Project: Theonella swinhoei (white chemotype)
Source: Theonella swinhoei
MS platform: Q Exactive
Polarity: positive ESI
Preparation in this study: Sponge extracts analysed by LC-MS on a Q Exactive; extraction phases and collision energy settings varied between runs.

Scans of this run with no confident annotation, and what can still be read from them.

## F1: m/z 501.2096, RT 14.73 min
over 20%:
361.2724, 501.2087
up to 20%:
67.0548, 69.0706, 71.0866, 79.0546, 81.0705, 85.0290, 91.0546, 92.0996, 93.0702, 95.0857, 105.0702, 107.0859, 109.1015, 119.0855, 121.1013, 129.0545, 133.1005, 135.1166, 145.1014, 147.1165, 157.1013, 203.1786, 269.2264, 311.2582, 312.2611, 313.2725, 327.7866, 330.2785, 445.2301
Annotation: Low-mass fragments fit 157.1013 C12H13+, 145.1014 C11H13+, 135.1166 C10H15+, 121.1013 C9H13+, 119.0855 C9H11+, 109.1015 C8H13+, 107.0859 C8H11+, 105.0702 C8H9+, 95.0857 C7H11+, 93.0702 C7H9+, 91.0546 C7H7+, 85.0290 C4H5O2+, 81.0705 C6H9+, 79.0546 C6H7+, 69.0706 C5H9+, 67.0548 C5H7+. Often a marker: 91.0546 (benzyl or tropylium); isomers are possible. No formula scored well. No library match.

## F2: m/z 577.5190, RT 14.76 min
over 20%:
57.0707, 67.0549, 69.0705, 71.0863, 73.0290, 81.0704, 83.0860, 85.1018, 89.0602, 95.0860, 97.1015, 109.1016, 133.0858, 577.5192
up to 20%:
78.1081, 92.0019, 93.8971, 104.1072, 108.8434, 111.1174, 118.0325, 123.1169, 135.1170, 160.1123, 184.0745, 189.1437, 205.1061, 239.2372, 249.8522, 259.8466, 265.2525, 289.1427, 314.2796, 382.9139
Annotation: Low-mass fragments fit 160.1123 C11H14N+, 135.1170 C10H15+, 123.1169 C9H15+, 111.1174 C8H15+, 109.1016 C8H13+, 104.1072 C5H14NO+, 97.1015 C7H13+, 95.0860 C7H11+, 89.0602 C4H9O2+, 85.1018 C6H13+, 83.0860 C6H11+, 81.0704 C6H9+, 73.0290 C3H5O2+, 71.0863 C5H11+, 69.0705 C5H9+, 67.0549 C5H7+, 57.0707 C4H9+. Often a marker: 89.0602 (polyethylene glycol unit); isomers are possible. No formula scored well. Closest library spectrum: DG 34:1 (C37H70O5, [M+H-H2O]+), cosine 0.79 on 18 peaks; too weak to name it.

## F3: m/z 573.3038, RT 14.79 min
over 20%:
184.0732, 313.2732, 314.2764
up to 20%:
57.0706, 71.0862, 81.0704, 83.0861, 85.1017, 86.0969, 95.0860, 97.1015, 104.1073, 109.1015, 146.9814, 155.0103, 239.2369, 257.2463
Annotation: Low-mass fragments fit 104.1073 C5H14NO+, 95.0860 C7H11+, 71.0862 C5H11+. No formula scored well. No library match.

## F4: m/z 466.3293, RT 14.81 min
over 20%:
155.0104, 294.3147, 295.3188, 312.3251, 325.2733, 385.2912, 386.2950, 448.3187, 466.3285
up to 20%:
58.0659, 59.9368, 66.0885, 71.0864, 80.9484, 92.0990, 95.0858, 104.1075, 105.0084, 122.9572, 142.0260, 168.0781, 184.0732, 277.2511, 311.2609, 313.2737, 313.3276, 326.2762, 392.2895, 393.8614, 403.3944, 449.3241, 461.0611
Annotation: Low-mass fragments fit 104.1075 C5H14NO+, 95.0858 C7H11+, 71.0864 C5H11+, 58.0659 C3H8N+. No formula scored well. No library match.

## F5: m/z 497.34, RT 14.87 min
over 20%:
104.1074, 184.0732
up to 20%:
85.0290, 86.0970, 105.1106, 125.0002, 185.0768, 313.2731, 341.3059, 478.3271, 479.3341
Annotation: Low-mass fragments fit 104.1074 C5H14NO+, 86.0970 C5H12N+. Often a marker: 104.1074 (choline); isomers are possible. No formula scored well. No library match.

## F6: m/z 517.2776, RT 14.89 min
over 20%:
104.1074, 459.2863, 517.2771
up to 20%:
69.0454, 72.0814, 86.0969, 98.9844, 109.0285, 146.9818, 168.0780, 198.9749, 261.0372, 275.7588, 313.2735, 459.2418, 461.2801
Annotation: Low-mass fragments fit 104.1074 C5H14NO+, 86.0969 C5H12N+, 69.0454 C3H5N2+. Often a marker: 104.1074 (choline), 86.0969 (leucine or isoleucine immonium); isomers are possible. No formula scored well. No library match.

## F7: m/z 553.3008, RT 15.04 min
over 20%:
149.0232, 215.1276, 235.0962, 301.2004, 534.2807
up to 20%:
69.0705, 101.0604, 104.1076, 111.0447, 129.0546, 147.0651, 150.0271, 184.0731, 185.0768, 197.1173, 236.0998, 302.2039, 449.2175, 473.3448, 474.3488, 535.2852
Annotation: Low-mass fragments fit 111.0447 C6H7O2+, 104.1076 C5H14NO+, 69.0705 C5H9+. No formula scored well. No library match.

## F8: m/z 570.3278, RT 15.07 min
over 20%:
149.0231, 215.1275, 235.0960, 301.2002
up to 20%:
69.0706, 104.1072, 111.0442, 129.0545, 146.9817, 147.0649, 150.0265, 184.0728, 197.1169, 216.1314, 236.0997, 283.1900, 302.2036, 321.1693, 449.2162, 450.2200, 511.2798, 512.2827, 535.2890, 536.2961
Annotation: Low-mass fragments fit 104.1072 C5H14NO+, 69.0706 C5H9+. No formula scored well. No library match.

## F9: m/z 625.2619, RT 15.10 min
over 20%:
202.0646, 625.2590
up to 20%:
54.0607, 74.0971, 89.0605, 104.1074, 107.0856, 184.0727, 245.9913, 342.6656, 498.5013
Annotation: Low-mass fragments fit 107.0856 C8H11+, 104.1074 C5H14NO+, 89.0605 C4H9O2+, 74.0971 C4H12N+. Often a marker: 104.1074 (choline); isomers are possible. No formula scored well. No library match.

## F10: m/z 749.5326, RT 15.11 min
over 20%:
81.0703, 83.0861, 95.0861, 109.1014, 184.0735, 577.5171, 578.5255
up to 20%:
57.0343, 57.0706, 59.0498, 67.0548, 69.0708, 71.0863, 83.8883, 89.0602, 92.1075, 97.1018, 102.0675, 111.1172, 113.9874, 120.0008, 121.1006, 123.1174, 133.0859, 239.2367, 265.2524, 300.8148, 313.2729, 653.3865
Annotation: Low-mass fragments fit 109.1014 C8H13+, 97.1018 C7H13+, 95.0861 C7H11+, 89.0602 C4H9O2+, 83.0861 C6H11+, 81.0703 C6H9+, 71.0863 C5H11+, 69.0708 C5H9+, 59.0498 C3H7O+, 57.0706 C4H9+. No formula scored well. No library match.

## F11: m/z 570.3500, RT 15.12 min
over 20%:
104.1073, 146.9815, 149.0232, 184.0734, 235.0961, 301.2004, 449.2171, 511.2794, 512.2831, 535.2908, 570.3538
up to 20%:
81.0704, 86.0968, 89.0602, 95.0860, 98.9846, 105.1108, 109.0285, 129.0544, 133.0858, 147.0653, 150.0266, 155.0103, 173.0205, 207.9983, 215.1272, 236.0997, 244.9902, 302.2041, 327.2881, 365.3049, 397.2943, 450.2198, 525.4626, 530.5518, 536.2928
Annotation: Low-mass fragments fit 104.1073 C5H14NO+, 89.0602 C4H9O2+, 86.0968 C5H12N+. Often a marker: 104.1073 (choline); isomers are possible. No formula scored well. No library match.

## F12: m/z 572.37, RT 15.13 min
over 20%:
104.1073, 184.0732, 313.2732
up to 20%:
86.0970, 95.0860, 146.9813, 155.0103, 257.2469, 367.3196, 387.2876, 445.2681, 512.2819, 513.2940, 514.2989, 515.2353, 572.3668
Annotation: Low-mass fragments fit 104.1073 C5H14NO+, 86.0970 C5H12N+. Often a marker: 104.1073 (choline); isomers are possible. No formula scored well. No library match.

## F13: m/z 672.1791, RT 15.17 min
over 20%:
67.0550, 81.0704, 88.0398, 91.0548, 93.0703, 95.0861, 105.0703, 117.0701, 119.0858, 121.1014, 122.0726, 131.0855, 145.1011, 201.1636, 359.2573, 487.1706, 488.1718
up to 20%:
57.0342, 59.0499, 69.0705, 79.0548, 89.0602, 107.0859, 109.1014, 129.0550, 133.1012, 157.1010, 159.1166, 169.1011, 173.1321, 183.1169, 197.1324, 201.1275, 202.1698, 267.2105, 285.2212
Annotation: Low-mass fragments fit 169.1011 C13H13+, 157.1010 C12H13+, 145.1011 C11H13+, 133.1012 C10H13+, 131.0855 C10H11+, 129.0550 C6H9O3+, 121.1014 C9H13+, 119.0858 C9H11+, 117.0701 C9H9+, 109.1014 C8H13+, 107.0859 C8H11+, 105.0703 C8H9+, 95.0861 C7H11+, 93.0703 C7H9+, 91.0548 C7H7+, 89.0602 C4H9O2+, 88.0398 C3H6NO2+, 81.0704 C6H9+, 79.0548 C6H7+, 69.0705 C5H9+, 67.0550 C5H7+, 59.0499 C3H7O+, 57.0342 C3H5O+. Often a marker: 91.0548 (benzyl or tropylium); isomers are possible. No formula scored well. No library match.

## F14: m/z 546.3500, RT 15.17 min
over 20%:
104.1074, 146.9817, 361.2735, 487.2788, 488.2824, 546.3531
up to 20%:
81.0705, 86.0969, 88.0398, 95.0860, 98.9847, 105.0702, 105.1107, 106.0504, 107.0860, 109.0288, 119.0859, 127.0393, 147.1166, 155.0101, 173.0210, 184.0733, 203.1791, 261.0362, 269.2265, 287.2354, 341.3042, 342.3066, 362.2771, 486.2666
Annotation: Low-mass fragments fit 106.0504 C3H8NO3+, 104.1074 C5H14NO+, 88.0398 C3H6NO2+, 86.0969 C5H12N+. Often a marker: 104.1074 (choline); isomers are possible. No formula scored well. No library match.

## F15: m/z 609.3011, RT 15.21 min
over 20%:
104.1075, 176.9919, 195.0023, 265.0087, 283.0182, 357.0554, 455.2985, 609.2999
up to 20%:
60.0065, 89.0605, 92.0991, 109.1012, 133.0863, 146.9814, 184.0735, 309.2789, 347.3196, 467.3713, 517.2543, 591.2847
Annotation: Low-mass fragments fit 133.0863 C6H13O3+, 109.1012 C8H13+, 104.1075 C5H14NO+, 89.0605 C4H9O2+. Often a marker: 104.1075 (choline); isomers are possible. No formula scored well. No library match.

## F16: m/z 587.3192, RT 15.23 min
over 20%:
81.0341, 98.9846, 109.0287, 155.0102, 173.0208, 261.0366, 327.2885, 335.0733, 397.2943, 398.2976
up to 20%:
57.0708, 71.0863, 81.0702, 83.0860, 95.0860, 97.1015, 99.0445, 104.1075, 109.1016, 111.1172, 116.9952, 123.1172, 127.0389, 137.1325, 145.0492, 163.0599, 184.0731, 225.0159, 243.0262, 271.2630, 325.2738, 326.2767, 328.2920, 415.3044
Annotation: Low-mass fragments fit 123.1172 C9H15+, 109.1016 C8H13+, 109.0287 C6H5O2+, 104.1075 C5H14NO+, 99.0445 C5H7O2+, 97.1015 C7H13+, 95.0860 C7H11+, 83.0860 C6H11+, 81.0702 C6H9+, 81.0341 C5H5O+. No formula scored well. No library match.
